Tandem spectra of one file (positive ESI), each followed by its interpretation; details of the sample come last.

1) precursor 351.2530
55.0547 17 C4H7+
57.0340 33 C3H5O+
67.0546 52 C5H7+
69.0702 36 C5H9+
71.0858 34 C5H11+
79.0544 45 C6H7+
81.0700 75 C6H9+
83.0857 29 C6H11+
91.0542 30 C7H7+
93.0699 85 C7H9+
95.0855 69 C7H11+
99.0805 27 C6H11O+
105.0699 43 C8H9+
107.0856 62 C8H11+
109.1012 35 C8H13+
119.0856 52 C9H11+
121.1012 63 C9H13+
131.0855 22 C10H11+
133.1011 57 C10H13+
135.1168 61 C10H15+
145.1012 25 C11H13+
147.1168 61 C11H15+
149.1325 37 C11H17+
151.1119 18 C10H15O+
159.1169 30 C12H15+
161.1326 44 C12H17+
171.1167 16 C13H15+
173.1323 18 C13H17+
175.1484 16 C13H19+
179.1429 57 C12H19O+
185.1324 17 C14H17+
241.1950 26 C18H25+
259.2054 77 C18H27O+ (loss of C3H8O3)
260.2091 17
277.2156 41 C18H29O2+ (loss of C3H6O2)
351.2527 100 C21H35O4+ (precursor)
Which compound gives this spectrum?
Tentatively the lipid MG 18:4 (C21H34O4, [M+H]+). (p = 0.68). It comes off at 5.1 min.

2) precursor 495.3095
69.0702 5 C5H9+
81.0701 13 C6H9+
93.0700 7 C7H9+
95.0856 21 C7H11+
105.0699 5 C8H9+
107.0855 10 C8H11+
109.1013 12 C8H13+
111.0803 5 C7H11O+
119.0856 7 C9H11+
121.1012 8 C9H13+
123.1167 6 C9H15+
133.1010 7 C10H13+
135.1168 12 C10H15+
145.1013 5 C11H13+
147.1165 5 C11H15+
149.1324 7 C11H17+
159.1170 5 C12H15+
161.1326 6 C12H17+
163.1482 4 C12H19+
165.0912 17 C10H13O2+
173.1324 5 C13H17+
175.1481 5 C13H19+
179.0704 6 C10H11O3+
184.0736 5 C9H12O4+•
189.1646 5 C14H21+
205.1236 4 C13H17O2+
215.1801 4 C16H23+
261.1843 11 C17H25O2+
289.2170 6 C19H29O2+
327.1931 10 C19H28NaO3+
355.1880 8 C20H28NaO4+
411.2518 8
419.3285 4
437.3409 9
455.3524 7
495.3072 100 C29H44NaO5+ (precursor)
What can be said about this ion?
Ion formula probably C29H44NaO5+. Another ion of the same compound would help confirm this. (p = 0.62). It comes off at 5.1 min.

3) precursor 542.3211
86.0966 18 C5H12N+
104.1070 100 C5H14NO+
146.9818 18 C2H5NaO4P+
483.2482 32 C23H41NaO7P+ (loss of C3H9N)
484.2516 9
542.3219 8 C26H50NNaO7P+ (precursor)
What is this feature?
Likely formula C26H50NO7P ([M+Na]+, ion C26H50NNaO7P+). Likely class: Glycerophospholipids. (p = 0.97). It comes off at 5.1 min.

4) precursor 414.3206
67.0546 27 C5H7+
69.0703 26 C5H9+
81.0701 60 C6H9+
93.0699 45 C7H9+
95.0855 71 C7H11+
97.1013 30 C7H13+
105.0697 32 C8H9+
107.0855 55 C8H11+
109.1012 57 C8H13+
119.0855 44 C9H11+
121.1012 55 C9H13+
123.1169 26 C9H15+
130.0497 28 C5H8NO3+
131.0854 26 C10H11+
133.1010 43 C10H13+
135.1168 49 C10H15+
145.1015 35 C11H13+
147.1166 49 C11H15+
148.0603 34 C5H10NO4+
149.1327 30 C11H17+
151.0756 98 C9H11O2+
159.1172 51 C12H15+
161.1325 51 C12H17+
173.1321 29 C13H17+
175.1488 27 C13H19+
179.1434 38 C12H19O+
187.1478 26 C14H19+
191.1069 37 C12H15O2+
199.1479 23 C15H19+
213.1645 28 C16H21+
215.1797 26 C16H23+
255.2102 38
277.2166 29
351.2531 70 C21H35O4+ (loss of C2H9NO)
395.2926 25
397.3099 100
Which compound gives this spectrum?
Ion formula probably C23H44NO5+. A better scan would help confirm this. (p = 0.78). It comes off at 5.1 min.

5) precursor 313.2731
55.0547 37 C4H7+
57.0704 32 C4H9+
67.0546 40 C5H7+
69.0702 100 C5H9+
71.0858 20 C5H11+
79.0543 15 C6H7+
81.0701 83 C6H9+
83.0857 99 C6H11+
85.1014 13 C6H13+
91.0544 13 C7H7+
93.0700 31 C7H9+
95.0855 82 C7H11+
97.0648 17 C6H9O+
97.1012 98 C7H13+
105.0698 15 C8H9+
107.0855 36 C8H11+
109.1012 60 C8H13+
111.0804 16 C7H11O+
111.1168 34 C8H15+
119.0854 22 C9H11+
121.1012 48 C9H13+
123.1169 31 C9H15+
133.1010 32 C10H13+
135.1168 37 C10H15+
139.1118 18 C9H15O+
147.1169 26 C11H15+
149.1326 38 C11H17+
151.1120 16 C10H15O+
161.1323 24 C12H17+
163.1481 27 C12H19+
165.1274 14 C11H17O+
175.1482 20
245.2264 33 C18H29+ (loss of CH8O3)
263.2366 26 C18H31O+ (loss of CH6O2)
294.2138 100
295.2213 23
Identity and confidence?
Composition C19H37O3+; not identified further. Likely class: Fatty Acyls. (p = 1.00). It comes off at 5.1 min.
Structure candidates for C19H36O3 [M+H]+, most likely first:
  CCCCCCCCC1OC1CCCCCCCC(=O)OC, p=11%
  other, p=89%

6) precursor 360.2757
55.0548 18 C4H7+
67.0547 38 C5H7+
69.0702 24 C5H9+
79.0545 16 C6H7+
81.0701 59 C6H9+
83.0857 37 C6H11+
91.0543 21 C7H7+
93.0699 26 C7H9+
95.0855 57 C7H11+
97.1014 30 C7H13+
105.0700 17 C8H9+
107.0856 31 C8H11+
109.1012 61 C8H13+
119.0854 22 C9H11+
121.1012 45 C9H13+
125.0961 28 C8H13O+
131.0855 24 C10H11+
133.1012 34 C10H13+
135.1169 22 C10H15+
137.0960 17 C9H13O+
139.1118 21 C9H15O+
145.1011 25 C11H13+
147.1170 26 C11H15+
149.0963 22 C10H13O+
151.1123 18 C10H15O+
155.1071 23 C9H15O2+
159.1171 19 C12H15+
173.1173 49 C9H17O3+
239.1796 17
257.1895 18 C18H25O+
275.2000 100 C18H27O2+ (loss of CH11NO3)
276.2038 23
293.2106 79 C18H29O3+ (loss of CH9NO2)
294.2130 17
307.2268 24 C19H31O3+ (loss of 2 H2O + NH3)
325.2376 20 C19H33O4+ (loss of H2O + NH3)
Best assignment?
Tentatively the lipid FA 18:2;O3 methyl ester (C19H34O5, [M+NH4]+). (p = 0.53). It comes off at 5.1 min.

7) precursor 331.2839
55.0547 30 C4H7+
57.0704 41 C4H9+
58.0657 25
67.0546 48 C5H7+
69.0702 86 C5H9+
71.0859 23 C5H11+
79.0545 18 C6H7+
81.0700 83 C6H9+
83.0858 85 C6H11+
91.0542 92 C7H7+
93.0698 32 C7H9+
95.0855 100 C7H11+
97.1013 99 C7H13+
107.0853 31 C8H11+
109.1012 74 C8H13+
111.0807 23 C7H11O+
111.1169 41 C8H15+
119.0856 23 C9H11+
121.1012 61 C9H13+
123.1168 36 C9H15+
133.1013 37 C10H13+
135.1168 45 C10H15+
147.1173 28 C11H15+
149.1326 39 C11H17+
151.1120 22 C10H15O+
161.1326 32 C12H17+
163.1480 25 C12H19+
175.1485 21 C13H19+
179.1433 18 C12H19O+
207.1238 23
240.2685 54
245.2269 46 C18H29+ (loss of CH10O4)
249.1842 17
263.2369 58 C18H31O+ (loss of CH8O3)
281.2469 27 C18H33O2+ (loss of CH6O2)
295.2268 19
Best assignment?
Tentatively methyl 10,18-dihydroxyoctadecanoate, COC(=O)CCCCCCCCC(O)CCCCCCCCO or a related isomer (C19H38O4, [M+H]+). Likely class: Fatty Acyls. (p = 0.51). It comes off at 5.1 min.
Structure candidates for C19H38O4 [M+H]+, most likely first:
  methyl 9,18-dihydroxyoctadecanoate, COC(=O)CCCCCCCC(O)CCCCCCCCCO, p=18%
  methyl 10,18-dihydroxyoctadecanoate, COC(=O)CCCCCCCCC(O)CCCCCCCCO, p=16%
  methyl 9,10-dihydroxyoctadecanoate, CCCCCCCCC(O)C(O)CCCCCCCC(=O)OC, p=4%
  other, p=62%

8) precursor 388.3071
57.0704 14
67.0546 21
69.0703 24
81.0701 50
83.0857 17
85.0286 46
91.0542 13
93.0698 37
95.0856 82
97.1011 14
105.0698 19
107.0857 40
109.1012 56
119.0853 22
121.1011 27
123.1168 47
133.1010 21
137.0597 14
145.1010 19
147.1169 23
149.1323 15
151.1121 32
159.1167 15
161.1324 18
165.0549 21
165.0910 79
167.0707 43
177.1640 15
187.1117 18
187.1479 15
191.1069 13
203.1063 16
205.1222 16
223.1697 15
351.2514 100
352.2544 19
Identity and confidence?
By mass alone: 161.1324 C12H17+, 159.1167 C12H15+, 151.1121 C10H15O+, 149.1323 C11H17+, 147.1169 C11H15+, 145.1010 C11H13+, 133.1010 C10H13+, 123.1168 C9H15+, 121.1011 C9H13+, 119.0853 C9H11+, 109.1012 C8H13+, 107.0857 C8H11+, 105.0698 C8H9+, 97.1011 C7H13+, 95.0856 C7H11+, 93.0698 C7H9+, 91.0542 C7H7+, 85.0286 C4H5O2+, 83.0857 C6H11+, 81.0701 C6H9+, 69.0703 C5H9+, 67.0546 C5H7+, 57.0704 C4H9+. Tentative formulas, best first: C21H42NO5+ (88% of fragment height). It comes off at 5.1 min.

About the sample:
Organism: Mus musculus
Instrument: Q Exactive
Preparation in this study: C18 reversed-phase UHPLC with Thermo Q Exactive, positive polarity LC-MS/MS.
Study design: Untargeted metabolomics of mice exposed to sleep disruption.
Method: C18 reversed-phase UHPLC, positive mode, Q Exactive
Strain: C57BL/6N
Treatment: sleep disruption (group not specified)
Data set: ONR MouseStudy
MassIVE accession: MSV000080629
